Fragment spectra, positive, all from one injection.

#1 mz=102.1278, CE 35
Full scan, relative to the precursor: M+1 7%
58.065	1	C3H8N+ (loss of C3H8)
74.097	3	C4H12N+ (loss of C2H4)
79.018	1
102.128	100	C6H16N+ (precursor)
Interpretation: Likely formula C6H15N ([M+H]+, ion C6H16N+). Confidence 0.78. RT = 0.4 min.
Chance of each structure for C6H15N [M+H]+: Triethylamine, CCN(CC)CC 0.49; hexylamine, CCCCCCN 0.13; none of these 0.38

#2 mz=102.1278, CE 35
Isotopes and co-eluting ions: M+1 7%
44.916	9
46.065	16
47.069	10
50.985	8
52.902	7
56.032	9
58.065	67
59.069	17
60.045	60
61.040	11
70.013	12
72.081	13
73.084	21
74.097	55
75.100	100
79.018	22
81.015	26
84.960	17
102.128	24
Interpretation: Composition C6H16N+; not identified further. This scan alone may not settle the call. Much of the strong signal is not assigned to this ion. RT = 0.4 min

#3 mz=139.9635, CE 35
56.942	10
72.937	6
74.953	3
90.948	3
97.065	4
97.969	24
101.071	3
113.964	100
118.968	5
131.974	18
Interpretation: Reads as inorganic or metal-containing ion. Confidence 0.80. The spectrum may be mixed. RT = 0.4 min

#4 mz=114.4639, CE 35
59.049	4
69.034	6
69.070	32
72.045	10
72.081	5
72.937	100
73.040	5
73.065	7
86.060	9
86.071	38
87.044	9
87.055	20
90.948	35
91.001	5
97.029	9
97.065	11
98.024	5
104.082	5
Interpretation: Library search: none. No confident formula. RT = 0.4 min

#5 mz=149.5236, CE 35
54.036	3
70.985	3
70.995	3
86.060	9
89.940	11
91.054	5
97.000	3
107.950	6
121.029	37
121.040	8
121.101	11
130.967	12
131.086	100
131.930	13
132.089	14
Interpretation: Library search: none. No confident formula. RT = 0.4 min

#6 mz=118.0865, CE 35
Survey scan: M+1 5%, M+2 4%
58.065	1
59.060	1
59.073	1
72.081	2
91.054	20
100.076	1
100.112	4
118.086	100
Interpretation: Best ion formula, uncertain: C5H12NO2+. The call may need more than this one scan. RT = 0.4 min

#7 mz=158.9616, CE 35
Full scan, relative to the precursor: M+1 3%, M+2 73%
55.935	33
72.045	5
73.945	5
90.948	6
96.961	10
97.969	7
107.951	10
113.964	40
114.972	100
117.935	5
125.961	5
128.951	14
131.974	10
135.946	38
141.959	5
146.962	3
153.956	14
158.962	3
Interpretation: Reads as inorganic or metal-containing ion. Confidence 0.80. RT = 0.4 min

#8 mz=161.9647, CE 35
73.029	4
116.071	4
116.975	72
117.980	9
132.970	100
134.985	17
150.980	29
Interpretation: Reads as inorganic or metal-containing ion. Confidence 0.80. The spectrum may be mixed. RT = 0.4 min

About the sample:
Acquired on: Thermo Orbitrap Exploris 480
Run type: pooled QC
Sample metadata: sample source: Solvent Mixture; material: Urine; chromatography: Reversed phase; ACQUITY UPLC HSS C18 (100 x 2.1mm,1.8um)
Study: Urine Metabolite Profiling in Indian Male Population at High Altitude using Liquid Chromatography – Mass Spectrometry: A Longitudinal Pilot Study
